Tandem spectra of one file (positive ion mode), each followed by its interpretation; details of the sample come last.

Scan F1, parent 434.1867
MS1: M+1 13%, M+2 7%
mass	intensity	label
70.0660	4	C4H8N+
72.0816	8	C4H10N+
74.0066	3	C2H4NS+
84.0815	5	C5H10N+
86.0608	2	C4H8NO+
99.0558	2	C4H7N2O+
112.0396	2	C5H6NO2+
127.0869	5	C6H11N2O+
169.0974	7	C8H13N2O2+
201.0696	6
323.1571	5	C12H27N4O2S2+
392.1799	2	C15H30N5O3S2+ loss of C2H2O
416.1793	5	C17H30N5O3S2+ loss of H2O
434.1891	100	C17H32N5O4S2+ (precursor)
Result: Best ion formula, uncertain: C17H32N5O4S2+. Estimated probability 0.64. Retention 720 s.

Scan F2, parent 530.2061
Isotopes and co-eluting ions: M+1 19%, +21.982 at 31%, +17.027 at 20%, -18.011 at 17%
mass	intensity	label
84.0450	26	C4H6NO+
96.0450	23	C5H6NO+
126.0552	25	C6H8NO2+
138.0551	57	C7H8NO2+
144.0660	9	C6H10NO3+
168.0658	24	C8H10NO3+
186.0760	25	C8H12NO4+
204.0869	100	C8H14NO5+
222.0971	65	C8H16NO6+
366.1389	14	C14H24NO10+
368.1558	17	C14H26NO10+
384.1499	36	C14H26NO11+
512.1973	17	C20H34NO14+ loss of H2O
530.2054	18	C20H36NO15+ (precursor)
Result: Tentatively globo-H, CC(=O)NC1C(O)OC(CO)C(O)C1OC1OC(CO)C(O)C(O)C1OC1OC(C)C(O)C(O)C1O or a related isomer (C20H35NO15, [M+H]+). Likely class: Organooxygen compounds. Estimated probability 0.52. Retention 712 s.
Ranked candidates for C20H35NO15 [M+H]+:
  Glycan Le-X Trisaccharide, CC(=O)NC1C(O)OC(CO)C(OC2OC(CO)C(O)C(O)C2O)C1OC1OC(C)C(O)C(O)C1O (10%)
  globo-H, CC(=O)NC1C(O)OC(CO)C(O)C1OC1OC(CO)C(O)C(O)C1OC1OC(C)C(O)C(O)C1O (7%)
  Lewis X Trisaccharide, CC(=O)NC(C=O)C(OC1OC(C)C(O)C(O)C1O)C(OC1OC(CO)C(O)C(O)C1O)C(O)CO (5%)
  Glycan Le-A Trisaccharide, CC(=O)NC1C(O)OC(CO)C(OC2OC(C)C(O)C(O)C2O)C1OC1OC(CO)C(O)C(O)C1O (4%)
  CC(=O)NC(C=O)C(OC1OC(CO)C(O)C(O)C1O)C(OC1OC(C)C(O)C(O)C1O)C(O)CO (3%)
  not listed (71%)

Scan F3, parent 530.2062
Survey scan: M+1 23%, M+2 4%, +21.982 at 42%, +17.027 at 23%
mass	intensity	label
84.0452	26	C4H6NO+
96.0451	24	C5H6NO+
126.0552	24	C6H8NO2+
138.0551	49	C7H8NO2+
144.0658	11	C6H10NO3+
168.0657	25	C8H10NO3+
186.0763	29	C8H12NO4+
204.0869	100	C8H14NO5+
222.0973	67	C8H16NO6+
366.1393	13	C14H24NO10+
368.1553	20	C14H26NO10+
384.1496	43	C14H26NO11+
512.1976	17	C20H34NO14+ loss of H2O
530.2078	18	C20H36NO15+ (precursor)
Result: Tentatively globo-H, CC(=O)NC1C(O)OC(CO)C(O)C1OC1OC(CO)C(O)C(O)C1OC1OC(C)C(O)C(O)C1O or a related isomer (C20H35NO15, [M+H]+). Likely class: Organooxygen compounds. Estimated probability 0.52. Retention 706 s.
Ranked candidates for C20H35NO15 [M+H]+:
  Glycan Le-X Trisaccharide, CC(=O)NC1C(O)OC(CO)C(OC2OC(CO)C(O)C(O)C2O)C1OC1OC(C)C(O)C(O)C1O (10%)
  globo-H, CC(=O)NC1C(O)OC(CO)C(O)C1OC1OC(CO)C(O)C(O)C1OC1OC(C)C(O)C(O)C1O (7%)
  Lewis X Trisaccharide, CC(=O)NC(C=O)C(OC1OC(C)C(O)C(O)C1O)C(OC1OC(CO)C(O)C(O)C1O)C(O)CO (5%)
  Glycan Le-A Trisaccharide, CC(=O)NC1C(O)OC(CO)C(OC2OC(C)C(O)C(O)C2O)C1OC1OC(CO)C(O)C(O)C1O (4%)
  CC(=O)NC(C=O)C(OC1OC(CO)C(O)C(O)C1O)C(OC1OC(C)C(O)C(O)C1O)C(O)CO (3%)
  not listed (71%)

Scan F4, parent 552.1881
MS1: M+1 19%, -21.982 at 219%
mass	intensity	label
85.0168	1
203.0531	1
226.0674	1
388.1201	2	C14H23NNaO10+
406.0706	1
406.1324	24	C14H25NNaO11+
552.1904	100	C20H35NNaO15+ (precursor)
Result: Best ion formula, uncertain: C20H35NNaO15+. Estimated probability 0.61. Retention 704 s.
Ranked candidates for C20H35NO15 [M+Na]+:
  Glycan Le-X Trisaccharide, CC(=O)NC1C(O)OC(CO)C(OC2OC(CO)C(O)C(O)C2O)C1OC1OC(C)C(O)C(O)C1O (13%)
  not listed (87%)

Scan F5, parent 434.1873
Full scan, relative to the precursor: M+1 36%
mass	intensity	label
70.0660	4	C4H8N+
72.0817	9	C4H10N+
74.0067	3	C2H4NS+
84.0816	4	C5H10N+
99.0558	3	C4H7N2O+
107.9942	2	C2H6NS2+
112.0396	2	C5H6NO2+
127.0869	6	C6H11N2O+
169.0975	7	C8H13N2O2+
201.0694	4
323.1575	5	C12H27N4O2S2+
392.1779	2	C15H30N5O3S2+ loss of C2H2O
416.1777	4	C17H30N5O3S2+ loss of H2O
434.1892	100	C17H32N5O4S2+ (precursor)
Result: C17H32N5O4S2+; most likely C17H31N5O4S2 as [M+H]+. No structure assigned. Estimated probability 0.83. Retention 714 s.

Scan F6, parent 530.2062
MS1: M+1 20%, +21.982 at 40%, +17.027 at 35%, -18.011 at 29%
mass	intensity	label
84.0451	27	C4H6NO+
96.0449	23	C5H6NO+
126.0553	26	C6H8NO2+
138.0551	47	C7H8NO2+
144.0656	10	C6H10NO3+
168.0656	25	C8H10NO3+
186.0762	29	C8H12NO4+
204.0869	100	C8H14NO5+
222.0975	54	C8H16NO6+
366.1394	8	C14H24NO10+
368.1552	15	C14H26NO10+
384.1502	34	C14H26NO11+
512.2000	12	C20H34NO14+ loss of H2O
530.2089	18	C20H36NO15+ (precursor)
Result: Tentatively globo-H, CC(=O)NC1C(O)OC(CO)C(O)C1OC1OC(CO)C(O)C(O)C1OC1OC(C)C(O)C(O)C1O or a related isomer (C20H35NO15, [M+H]+). Likely class: Organooxygen compounds. Estimated probability 0.52. Retention 710 s.
Ranked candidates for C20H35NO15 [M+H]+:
  Glycan Le-X Trisaccharide, CC(=O)NC1C(O)OC(CO)C(OC2OC(CO)C(O)C(O)C2O)C1OC1OC(C)C(O)C(O)C1O (10%)
  globo-H, CC(=O)NC1C(O)OC(CO)C(O)C1OC1OC(CO)C(O)C(O)C1OC1OC(C)C(O)C(O)C1O (7%)
  Lewis X Trisaccharide, CC(=O)NC(C=O)C(OC1OC(C)C(O)C(O)C1O)C(OC1OC(CO)C(O)C(O)C1O)C(O)CO (5%)
  Glycan Le-A Trisaccharide, CC(=O)NC1C(O)OC(CO)C(OC2OC(C)C(O)C(O)C2O)C1OC1OC(CO)C(O)C(O)C1O (4%)
  CC(=O)NC(C=O)C(OC1OC(CO)C(O)C(O)C1O)C(OC1OC(C)C(O)C(O)C1O)C(O)CO (3%)
  not listed (71%)

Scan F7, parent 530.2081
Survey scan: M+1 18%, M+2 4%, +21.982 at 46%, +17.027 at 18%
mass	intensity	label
84.0451	25	C4H6NO+
96.0450	21	C5H6NO+
126.0552	23	C6H8NO2+
138.0552	48	C7H8NO2+
144.0656	10	C6H10NO3+
168.0658	25	C8H10NO3+
186.0762	26	C8H12NO4+
204.0869	100	C8H14NO5+
222.0974	73	C8H16NO6+
366.1407	12	C14H24NO10+
368.1554	19	C14H26NO10+
384.1504	43	C14H26NO11+
512.1975	17	C20H34NO14+ loss of H2O
530.2081	19	C20H36NO15+ (precursor)
Result: Tentatively globo-H, CC(=O)NC1C(O)OC(CO)C(O)C1OC1OC(CO)C(O)C(O)C1OC1OC(C)C(O)C(O)C1O or a related isomer (C20H35NO15, [M+H]+). Likely class: Organooxygen compounds. Estimated probability 0.52. Retention 704 s.
Ranked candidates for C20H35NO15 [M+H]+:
  Glycan Le-X Trisaccharide, CC(=O)NC1C(O)OC(CO)C(OC2OC(CO)C(O)C(O)C2O)C1OC1OC(C)C(O)C(O)C1O (10%)
  globo-H, CC(=O)NC1C(O)OC(CO)C(O)C1OC1OC(CO)C(O)C(O)C1OC1OC(C)C(O)C(O)C1O (7%)
  Lewis X Trisaccharide, CC(=O)NC(C=O)C(OC1OC(C)C(O)C(O)C1O)C(OC1OC(CO)C(O)C(O)C1O)C(O)CO (5%)
  Glycan Le-A Trisaccharide, CC(=O)NC1C(O)OC(CO)C(OC2OC(C)C(O)C(O)C2O)C1OC1OC(CO)C(O)C(O)C1O (4%)
  CC(=O)NC(C=O)C(OC1OC(CO)C(O)C(O)C1O)C(OC1OC(C)C(O)C(O)C1O)C(O)CO (3%)
  not listed (71%)

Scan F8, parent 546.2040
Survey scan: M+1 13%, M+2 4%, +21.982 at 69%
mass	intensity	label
69.0345	2
84.0451	19	C4H6NO+
96.0452	16	C5H6NO+
97.0291	4	C5H5O2+
98.0608	5	C5H8NO+
109.0287	2
126.0552	22	C6H8NO2+
138.0551	39	C7H8NO2+
144.0657	8	C6H10NO3+
168.0658	19	C8H10NO3+
186.0766	19	C8H12NO4+
204.0869	100	C8H14NO5+
366.1393	22	C14H24NO10+
546.2057	11	C20H36NO16+ (precursor)
Result: Tentatively beta-Galp-(1->4)-Glcp-(1->3)-GalpNAc, CC(=O)NC1C(O)OC(CO)C(O)C1OC1OC(CO)C(OC2OC(CO)C(O)C(O)C2O)C(O)C1O or a related isomer (C20H35NO16, [M+H]+). Likely class: Organooxygen compounds. Estimated probability 0.52. Retention 805 s.

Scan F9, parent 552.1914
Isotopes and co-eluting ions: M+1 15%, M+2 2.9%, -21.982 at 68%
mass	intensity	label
226.0682	1
388.1214	3	C14H23NNaO10+
406.1324	22	C14H25NNaO11+
552.1906	100	C20H35NNaO15+ (precursor)
Result: Tentatively Glycan A-Trisaccharide, CC(=O)NC1C(OC2C(O)C(CO)OC(O)C2OC2OC(C)C(O)C(O)C2O)OC(CO)C(O)C1O or a related isomer (C20H35NO15, [M+Na]+). Likely class: Organooxygen compounds. Estimated probability 0.64. Retention 695 s.
Ranked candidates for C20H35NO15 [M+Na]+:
  Glycan A-Trisaccharide, CC(=O)NC1C(OC2C(O)C(CO)OC(O)C2OC2OC(C)C(O)C(O)C2O)OC(CO)C(O)C1O (35%)
  Glycan Le-A Trisaccharide, CC(=O)NC1C(O)OC(CO)C(OC2OC(C)C(O)C(O)C2O)C1OC1OC(CO)C(O)C(O)C1O (13%)
  CC(=O)NC1C(O)OC(CO)C(OC2OC(CO)C(O)C(OC3OC(C)C(O)C(O)C3O)C2O)C1O (9%)
  CC(=O)NC1C(O)OC(COC2OC(C)C(O)C(O)C2O)C(O)C1OC1OC(CO)C(O)C(O)C1O (8%)
  alpha-Fucp-(1->6)-[beta-Galp-(1->4)]-2-GlcpNAc, CC(=O)NC1C(O)OC(COC2OC(C)C(O)C(O)C2O)C(OC2OC(CO)C(O)C(O)C2O)C1O (5%)
  not listed (30%)

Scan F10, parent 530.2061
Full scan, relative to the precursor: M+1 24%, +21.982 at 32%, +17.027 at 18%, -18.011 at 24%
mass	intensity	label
84.0451	27	C4H6NO+
96.0450	25	C5H6NO+
126.0554	25	C6H8NO2+
138.0551	54	C7H8NO2+
144.0652	11	C6H10NO3+
168.0655	29	C8H10NO3+
186.0762	28	C8H12NO4+
204.0868	100	C8H14NO5+
222.0972	65	C8H16NO6+
366.1400	18	C14H24NO10+
368.1535	13
384.1506	42	C14H26NO11+
512.1989	21	C20H34NO14+ loss of H2O
530.2064	23	C20H36NO15+ (precursor)
Result: Tentatively globo-H, CC(=O)NC1C(O)OC(CO)C(O)C1OC1OC(CO)C(O)C(O)C1OC1OC(C)C(O)C(O)C1O or a related isomer (C20H35NO15, [M+H]+). Likely class: Organooxygen compounds. Estimated probability 0.52. Retention 726 s.
Ranked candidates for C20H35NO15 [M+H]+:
  Glycan Le-X Trisaccharide, CC(=O)NC1C(O)OC(CO)C(OC2OC(CO)C(O)C(O)C2O)C1OC1OC(C)C(O)C(O)C1O (10%)
  globo-H, CC(=O)NC1C(O)OC(CO)C(O)C1OC1OC(CO)C(O)C(O)C1OC1OC(C)C(O)C(O)C1O (7%)
  Lewis X Trisaccharide, CC(=O)NC(C=O)C(OC1OC(C)C(O)C(O)C1O)C(OC1OC(CO)C(O)C(O)C1O)C(O)CO (5%)
  Glycan Le-A Trisaccharide, CC(=O)NC1C(O)OC(CO)C(OC2OC(C)C(O)C(O)C2O)C1OC1OC(CO)C(O)C(O)C1O (4%)
  CC(=O)NC(C=O)C(OC1OC(CO)C(O)C(O)C1O)C(OC1OC(C)C(O)C(O)C1O)C(O)CO (3%)
  not listed (71%)

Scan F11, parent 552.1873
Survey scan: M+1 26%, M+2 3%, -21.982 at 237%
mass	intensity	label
58.9325	1
77.9384	1
85.0036	1
107.8749	1
203.0520	1
297.7129	1
372.1271	1
388.1226	2	C14H23NNaO10+
406.0703	1
406.1324	23	C14H25NNaO11+
552.1904	100	C20H35NNaO15+ (precursor)
Result: Best ion formula, uncertain: C20H35NNaO15+. Estimated probability 0.61. Retention 706 s.
Ranked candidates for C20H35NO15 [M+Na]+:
  Glycan Le-X Trisaccharide, CC(=O)NC1C(O)OC(CO)C(OC2OC(CO)C(O)C(O)C2O)C1OC1OC(C)C(O)C(O)C1O (13%)
  not listed (87%)

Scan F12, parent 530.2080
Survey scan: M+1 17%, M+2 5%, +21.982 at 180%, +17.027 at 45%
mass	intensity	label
84.0451	26	C4H6NO+
96.0449	29	C5H6NO+
126.0552	24	C6H8NO2+
138.0551	60	C7H8NO2+
144.0660	8	C6H10NO3+
168.0656	30	C8H10NO3+
186.0763	29	C8H12NO4+
204.0869	100	C8H14NO5+
222.0972	62	C8H16NO6+
366.1394	15	C14H24NO10+
368.1540	10	C14H26NO10+
384.1499	70	C14H26NO11+
512.1996	15	C20H34NO14+ loss of H2O
530.2065	25	C20H36NO15+ (precursor)
Result: Tentatively globo-H, CC(=O)NC1C(O)OC(CO)C(O)C1OC1OC(CO)C(O)C(O)C1OC1OC(C)C(O)C(O)C1O or a related isomer (C20H35NO15, [M+H]+). Likely class: Organooxygen compounds. Estimated probability 0.52. Retention 692 s.
Ranked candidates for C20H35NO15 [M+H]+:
  Glycan Le-X Trisaccharide, CC(=O)NC1C(O)OC(CO)C(OC2OC(CO)C(O)C(O)C2O)C1OC1OC(C)C(O)C(O)C1O (10%)
  globo-H, CC(=O)NC1C(O)OC(CO)C(O)C1OC1OC(CO)C(O)C(O)C1OC1OC(C)C(O)C(O)C1O (7%)
  Lewis X Trisaccharide, CC(=O)NC(C=O)C(OC1OC(C)C(O)C(O)C1O)C(OC1OC(CO)C(O)C(O)C1O)C(O)CO (5%)
  Glycan Le-A Trisaccharide, CC(=O)NC1C(O)OC(CO)C(OC2OC(C)C(O)C(O)C2O)C1OC1OC(CO)C(O)C(O)C1O (4%)
  CC(=O)NC(C=O)C(OC1OC(CO)C(O)C(O)C1O)C(OC1OC(C)C(O)C(O)C1O)C(O)CO (3%)
  not listed (71%)

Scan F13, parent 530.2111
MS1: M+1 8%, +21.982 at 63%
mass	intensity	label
84.0452	27	C4H6NO+
96.0450	27	C5H6NO+
126.0553	24	C6H8NO2+
138.0551	48	C7H8NO2+
144.0662	10	C6H10NO3+
168.0657	29	C8H10NO3+
186.0762	26	C8H12NO4+
204.0870	100	C8H14NO5+
222.0977	59	C8H16NO6+
366.1409	13	C14H24NO10+
368.1552	15	C14H26NO10+
384.1503	43	C14H26NO11+
512.1953	15	C20H34NO14+ loss of H2O
530.2105	17	C20H36NO15+ (precursor)
Result: Tentatively globo-H, CC(=O)NC1C(O)OC(CO)C(O)C1OC1OC(CO)C(O)C(O)C1OC1OC(C)C(O)C(O)C1O or a related isomer (C20H35NO15, [M+H]+). Likely class: Organooxygen compounds. Estimated probability 0.52. Retention 715 s.
Ranked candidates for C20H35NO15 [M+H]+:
  Glycan Le-X Trisaccharide, CC(=O)NC1C(O)OC(CO)C(OC2OC(CO)C(O)C(O)C2O)C1OC1OC(C)C(O)C(O)C1O (10%)
  globo-H, CC(=O)NC1C(O)OC(CO)C(O)C1OC1OC(CO)C(O)C(O)C1OC1OC(C)C(O)C(O)C1O (7%)
  Lewis X Trisaccharide, CC(=O)NC(C=O)C(OC1OC(C)C(O)C(O)C1O)C(OC1OC(CO)C(O)C(O)C1O)C(O)CO (5%)
  Glycan Le-A Trisaccharide, CC(=O)NC1C(O)OC(CO)C(OC2OC(C)C(O)C(O)C2O)C1OC1OC(CO)C(O)C(O)C1O (4%)
  CC(=O)NC(C=O)C(OC1OC(CO)C(O)C(O)C1O)C(OC1OC(C)C(O)C(O)C1O)C(O)CO (3%)
  not listed (71%)

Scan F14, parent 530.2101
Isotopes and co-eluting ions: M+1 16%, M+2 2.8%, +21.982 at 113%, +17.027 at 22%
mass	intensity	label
84.0451	26	C4H6NO+
96.0450	25	C5H6NO+
126.0553	27	C6H8NO2+
138.0551	56	C7H8NO2+
144.0657	10	C6H10NO3+
168.0656	26	C8H10NO3+
186.0764	27	C8H12NO4+
204.0869	100	C8H14NO5+
222.0974	65	C8H16NO6+
366.1405	13	C14H24NO10+
368.1548	15	C14H26NO10+
384.1499	53	C14H26NO11+
512.1981	14	C20H34NO14+ loss of H2O
530.2083	18	C20H36NO15+ (precursor)
Result: Tentatively globo-H, CC(=O)NC1C(O)OC(CO)C(O)C1OC1OC(CO)C(O)C(O)C1OC1OC(C)C(O)C(O)C1O or a related isomer (C20H35NO15, [M+H]+). Likely class: Organooxygen compounds. Estimated probability 0.52. Retention 698 s.
Ranked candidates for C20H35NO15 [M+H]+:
  Glycan Le-X Trisaccharide, CC(=O)NC1C(O)OC(CO)C(OC2OC(CO)C(O)C(O)C2O)C1OC1OC(C)C(O)C(O)C1O (10%)
  globo-H, CC(=O)NC1C(O)OC(CO)C(O)C1OC1OC(CO)C(O)C(O)C1OC1OC(C)C(O)C(O)C1O (7%)
  Lewis X Trisaccharide, CC(=O)NC(C=O)C(OC1OC(C)C(O)C(O)C1O)C(OC1OC(CO)C(O)C(O)C1O)C(O)CO (5%)
  Glycan Le-A Trisaccharide, CC(=O)NC1C(O)OC(CO)C(OC2OC(C)C(O)C(O)C2O)C1OC1OC(CO)C(O)C(O)C1O (4%)
  CC(=O)NC(C=O)C(OC1OC(CO)C(O)C(O)C1O)C(OC1OC(C)C(O)C(O)C1O)C(O)CO (3%)
  not listed (71%)

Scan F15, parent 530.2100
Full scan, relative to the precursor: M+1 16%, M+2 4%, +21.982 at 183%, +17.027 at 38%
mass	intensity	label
84.0450	21	C4H6NO+
96.0450	24	C5H6NO+
126.0552	21	C6H8NO2+
138.0550	59	C7H8NO2+
144.0654	9	C6H10NO3+
168.0656	30	C8H10NO3+
186.0762	29	C8H12NO4+
204.0869	100	C8H14NO5+
222.0973	54	C8H16NO6+
366.1406	12	C14H24NO10+
368.1549	10	C14H26NO10+
384.1502	59	C14H26NO11+
512.1982	12	C20H34NO14+ loss of H2O
530.2101	20	C20H36NO15+ (precursor)
Result: Tentatively globo-H, CC(=O)NC1C(O)OC(CO)C(O)C1OC1OC(CO)C(O)C(O)C1OC1OC(C)C(O)C(O)C1O or a related isomer (C20H35NO15, [M+H]+). Likely class: Organooxygen compounds. Estimated probability 0.52. Retention 694 s.
Ranked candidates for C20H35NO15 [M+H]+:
  Glycan Le-X Trisaccharide, CC(=O)NC1C(O)OC(CO)C(OC2OC(CO)C(O)C(O)C2O)C1OC1OC(C)C(O)C(O)C1O (10%)
  globo-H, CC(=O)NC1C(O)OC(CO)C(O)C1OC1OC(CO)C(O)C(O)C1OC1OC(C)C(O)C(O)C1O (7%)
  Lewis X Trisaccharide, CC(=O)NC(C=O)C(OC1OC(C)C(O)C(O)C1O)C(OC1OC(CO)C(O)C(O)C1O)C(O)CO (5%)
  Glycan Le-A Trisaccharide, CC(=O)NC1C(O)OC(CO)C(OC2OC(C)C(O)C(O)C2O)C1OC1OC(CO)C(O)C(O)C1O (4%)
  CC(=O)NC(C=O)C(OC1OC(CO)C(O)C(O)C1O)C(OC1OC(C)C(O)C(O)C1O)C(O)CO (3%)
  not listed (71%)

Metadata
Source: Homo sapiens
Acquired on: Thermo Q Exactive HF hybrid Orbitrap
Study design: Global polar stool metabolomics in children at high risk of peanut allergy, comparing those who developed peanut allergy with those who stayed tolerant. Stool was sampled in infancy and again in mid-childhood from the same children.
Sample metadata: clinical group: peanut allergic; time: infancy; material: feces; chromatography: HILIC; SeQuant ZIC-pHILIC (150 x 2.1 mm,5um); allergic infant: Allergic infant
Project: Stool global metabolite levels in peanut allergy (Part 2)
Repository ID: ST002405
